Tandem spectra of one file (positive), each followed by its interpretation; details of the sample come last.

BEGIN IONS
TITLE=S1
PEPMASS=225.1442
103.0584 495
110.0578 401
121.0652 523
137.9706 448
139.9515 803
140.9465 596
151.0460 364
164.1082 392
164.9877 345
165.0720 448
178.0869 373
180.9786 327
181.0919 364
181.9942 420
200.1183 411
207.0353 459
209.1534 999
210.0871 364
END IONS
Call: No formula scored well. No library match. It comes off at 569 s. CE 15.

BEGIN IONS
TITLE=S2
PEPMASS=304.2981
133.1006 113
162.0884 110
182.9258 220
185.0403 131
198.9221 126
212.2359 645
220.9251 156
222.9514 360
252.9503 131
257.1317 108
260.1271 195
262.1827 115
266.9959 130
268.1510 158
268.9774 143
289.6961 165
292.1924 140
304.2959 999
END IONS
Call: No formula scored well. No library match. It comes off at 582 s. CE 15.

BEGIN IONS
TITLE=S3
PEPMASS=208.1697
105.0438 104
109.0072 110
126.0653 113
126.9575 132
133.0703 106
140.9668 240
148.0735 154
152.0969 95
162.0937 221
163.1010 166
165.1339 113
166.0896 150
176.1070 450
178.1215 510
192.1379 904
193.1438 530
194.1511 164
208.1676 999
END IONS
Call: No formula scored well. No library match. It comes off at 585 s. CE 15.

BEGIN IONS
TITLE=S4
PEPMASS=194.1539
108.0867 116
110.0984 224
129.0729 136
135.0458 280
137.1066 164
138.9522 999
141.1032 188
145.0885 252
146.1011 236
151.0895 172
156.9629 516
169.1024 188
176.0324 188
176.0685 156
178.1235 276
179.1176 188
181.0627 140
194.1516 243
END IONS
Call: Tentative composition C12H20NO+. Much of the strong signal is not assigned to this ion. The spectrum may be mixed. It comes off at 585 s. CE 15.

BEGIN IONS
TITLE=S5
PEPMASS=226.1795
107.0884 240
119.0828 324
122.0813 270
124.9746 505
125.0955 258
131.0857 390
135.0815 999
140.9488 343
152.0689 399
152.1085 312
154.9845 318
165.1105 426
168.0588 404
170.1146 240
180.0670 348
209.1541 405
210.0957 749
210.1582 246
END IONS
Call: Losses from the precursor: NH3 to 209.1541. Tentative composition C13H24NO2+. This scan alone may not settle the call. Much of the strong signal is not assigned to this ion. It comes off at 590 s. CE 15.

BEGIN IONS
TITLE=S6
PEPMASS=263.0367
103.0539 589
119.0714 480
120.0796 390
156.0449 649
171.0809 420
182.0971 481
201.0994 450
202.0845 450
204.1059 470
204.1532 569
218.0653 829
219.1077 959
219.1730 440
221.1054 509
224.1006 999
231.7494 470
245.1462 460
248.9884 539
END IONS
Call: Low-mass fragments fit 103.0539 C8H7+. No formula scored well. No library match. It comes off at 591 s. CE 15.

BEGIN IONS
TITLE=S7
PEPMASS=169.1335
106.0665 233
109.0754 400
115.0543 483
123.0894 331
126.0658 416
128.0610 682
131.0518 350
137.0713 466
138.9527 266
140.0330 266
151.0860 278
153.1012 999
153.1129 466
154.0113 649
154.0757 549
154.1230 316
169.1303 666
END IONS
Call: No formula scored well. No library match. The spectrum may be mixed. It comes off at 594 s. CE 15.

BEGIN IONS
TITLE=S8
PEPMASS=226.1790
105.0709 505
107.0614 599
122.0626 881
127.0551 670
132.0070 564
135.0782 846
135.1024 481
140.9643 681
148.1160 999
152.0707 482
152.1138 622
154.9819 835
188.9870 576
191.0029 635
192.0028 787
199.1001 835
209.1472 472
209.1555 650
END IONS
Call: Tentative composition C13H24NO2+. Much of the strong signal is not assigned to this ion. It comes off at 605 s. CE 15.

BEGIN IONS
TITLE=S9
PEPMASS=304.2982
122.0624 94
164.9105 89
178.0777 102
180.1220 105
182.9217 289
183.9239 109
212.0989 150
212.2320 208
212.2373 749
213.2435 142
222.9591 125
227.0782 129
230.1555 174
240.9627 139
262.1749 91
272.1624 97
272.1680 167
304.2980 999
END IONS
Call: Tentative composition C21H38N+. It comes off at 614 s. CE 15.

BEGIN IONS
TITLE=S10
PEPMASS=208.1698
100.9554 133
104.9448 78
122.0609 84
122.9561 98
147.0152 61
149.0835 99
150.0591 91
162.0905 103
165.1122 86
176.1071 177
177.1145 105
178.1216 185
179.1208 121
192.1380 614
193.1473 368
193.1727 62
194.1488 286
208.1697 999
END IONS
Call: Tentative composition C13H22NO+. It comes off at 619 s. CE 15.

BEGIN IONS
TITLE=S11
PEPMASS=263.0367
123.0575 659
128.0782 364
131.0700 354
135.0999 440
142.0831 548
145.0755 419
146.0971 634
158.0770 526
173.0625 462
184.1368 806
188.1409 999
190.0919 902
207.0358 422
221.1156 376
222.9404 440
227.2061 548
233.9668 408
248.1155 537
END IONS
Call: No formula scored well. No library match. It comes off at 622 s. CE 15.

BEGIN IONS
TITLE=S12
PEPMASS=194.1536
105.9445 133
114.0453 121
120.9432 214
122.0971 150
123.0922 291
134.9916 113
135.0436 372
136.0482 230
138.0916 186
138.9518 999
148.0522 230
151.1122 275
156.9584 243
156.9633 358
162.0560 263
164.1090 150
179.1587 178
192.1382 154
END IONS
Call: Tentative composition C12H20NO+. The call may need more than this one scan. Much of the strong signal is not assigned to this ion. The spectrum may be mixed. It comes off at 622 s. CE 15.

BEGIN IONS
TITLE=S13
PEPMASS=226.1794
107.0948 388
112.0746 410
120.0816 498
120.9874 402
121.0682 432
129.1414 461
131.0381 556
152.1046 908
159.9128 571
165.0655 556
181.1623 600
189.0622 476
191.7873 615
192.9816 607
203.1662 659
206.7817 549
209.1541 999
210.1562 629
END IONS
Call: Losses from the precursor: NH3 to 209.1541. Assigned ions: 209.1541 C13H21O2+, 120.0816 C8H10N+. Tentative composition C13H24NO2+. Much of the strong signal is not assigned to this ion. It comes off at 638 s. CE 15.

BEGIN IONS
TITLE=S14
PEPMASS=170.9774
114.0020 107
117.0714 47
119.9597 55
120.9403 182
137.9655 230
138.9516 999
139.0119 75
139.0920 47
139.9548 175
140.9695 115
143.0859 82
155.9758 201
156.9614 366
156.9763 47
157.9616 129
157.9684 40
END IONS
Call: Reads as inorganic or metal-containing ion. The spectrum may be mixed. It comes off at 643 s. CE 15.

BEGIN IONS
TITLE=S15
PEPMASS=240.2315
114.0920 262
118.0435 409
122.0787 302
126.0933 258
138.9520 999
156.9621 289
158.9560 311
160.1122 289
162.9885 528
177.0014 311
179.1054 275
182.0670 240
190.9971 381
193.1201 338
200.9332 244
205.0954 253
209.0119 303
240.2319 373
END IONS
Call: Tentative composition C15H30NO+. Much of the strong signal is not assigned to this ion. The spectrum may be mixed. It comes off at 644 s. CE 15.

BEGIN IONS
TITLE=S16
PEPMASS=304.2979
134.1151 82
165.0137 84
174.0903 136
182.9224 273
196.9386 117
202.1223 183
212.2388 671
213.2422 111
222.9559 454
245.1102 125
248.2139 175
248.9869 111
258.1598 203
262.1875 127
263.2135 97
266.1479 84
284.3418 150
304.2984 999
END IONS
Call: [M]+ of C21H38N; a weak lead is Benzododecinium, CCCCCCCCCCCC[N+](C)(C)Cc1ccccc1 or something close to it. Much of the strong signal is not assigned to this ion. It comes off at 649 s. CE 15.

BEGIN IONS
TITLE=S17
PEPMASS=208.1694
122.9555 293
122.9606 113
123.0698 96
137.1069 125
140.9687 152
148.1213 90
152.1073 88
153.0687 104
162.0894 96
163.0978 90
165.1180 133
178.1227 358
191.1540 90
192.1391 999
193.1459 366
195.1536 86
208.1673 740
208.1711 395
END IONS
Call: Tentative composition C13H22NO+. It comes off at 652 s. CE 15.

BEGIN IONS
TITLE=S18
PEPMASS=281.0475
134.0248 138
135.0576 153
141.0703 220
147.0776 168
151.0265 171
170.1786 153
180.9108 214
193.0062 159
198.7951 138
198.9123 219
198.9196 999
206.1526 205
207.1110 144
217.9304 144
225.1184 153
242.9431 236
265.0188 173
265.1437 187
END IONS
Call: Low-mass fragments fit 141.0703 C11H9+. No formula scored well. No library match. It comes off at 668 s. CE 15.

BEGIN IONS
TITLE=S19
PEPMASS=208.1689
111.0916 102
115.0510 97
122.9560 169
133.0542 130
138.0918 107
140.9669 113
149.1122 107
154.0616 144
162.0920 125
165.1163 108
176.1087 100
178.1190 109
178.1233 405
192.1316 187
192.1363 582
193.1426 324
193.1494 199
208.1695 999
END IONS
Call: Tentative composition C13H22NO+. This scan alone may not settle the call. Much of the strong signal is not assigned to this ion. It comes off at 669 s. CE 15.

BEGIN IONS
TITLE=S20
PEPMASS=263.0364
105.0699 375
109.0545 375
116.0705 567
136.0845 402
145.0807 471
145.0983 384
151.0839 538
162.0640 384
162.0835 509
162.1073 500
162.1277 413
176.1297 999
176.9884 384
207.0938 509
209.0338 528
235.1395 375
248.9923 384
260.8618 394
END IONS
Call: Low-mass fragments fit 105.0699 C8H9+. No formula scored well. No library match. It comes off at 672 s. CE 15.

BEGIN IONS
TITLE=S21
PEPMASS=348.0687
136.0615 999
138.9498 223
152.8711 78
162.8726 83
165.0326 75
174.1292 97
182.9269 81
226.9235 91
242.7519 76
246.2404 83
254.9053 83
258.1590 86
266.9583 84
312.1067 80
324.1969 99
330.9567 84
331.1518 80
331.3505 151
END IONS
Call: No formula scored well. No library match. It comes off at 677 s. CE 15.

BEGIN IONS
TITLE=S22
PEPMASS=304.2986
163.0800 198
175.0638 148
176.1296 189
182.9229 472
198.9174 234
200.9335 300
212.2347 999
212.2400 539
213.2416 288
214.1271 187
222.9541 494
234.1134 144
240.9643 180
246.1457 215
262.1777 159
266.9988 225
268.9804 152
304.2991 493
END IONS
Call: Tentative composition C21H38N+. Much of the strong signal is not assigned to this ion. It comes off at 681 s. CE 15.

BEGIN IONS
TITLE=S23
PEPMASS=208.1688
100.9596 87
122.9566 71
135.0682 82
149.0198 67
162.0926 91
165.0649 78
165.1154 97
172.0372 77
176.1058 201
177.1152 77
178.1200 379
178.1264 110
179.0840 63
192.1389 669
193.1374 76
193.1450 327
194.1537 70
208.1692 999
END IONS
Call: Tentative composition C13H22NO+. This scan alone may not settle the call. It comes off at 686 s. CE 15.

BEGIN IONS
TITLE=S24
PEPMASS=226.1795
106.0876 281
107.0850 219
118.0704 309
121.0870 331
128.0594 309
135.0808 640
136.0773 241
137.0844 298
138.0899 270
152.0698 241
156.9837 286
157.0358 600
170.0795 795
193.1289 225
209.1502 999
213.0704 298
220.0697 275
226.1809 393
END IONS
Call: Tentative composition C13H24NO2+. Much of the strong signal is not assigned to this ion. It comes off at 690 s. CE 15.

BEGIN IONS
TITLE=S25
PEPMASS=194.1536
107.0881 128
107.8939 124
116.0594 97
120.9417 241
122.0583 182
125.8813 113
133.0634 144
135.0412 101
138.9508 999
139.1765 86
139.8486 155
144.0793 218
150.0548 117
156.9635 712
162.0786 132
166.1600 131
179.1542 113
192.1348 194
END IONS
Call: Low-mass fragments fit 166.1600 C11H20N+. No formula scored well. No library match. The spectrum may be mixed. It comes off at 693 s. CE 15.

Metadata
Acquired on: Waters SYNAPT G2-S
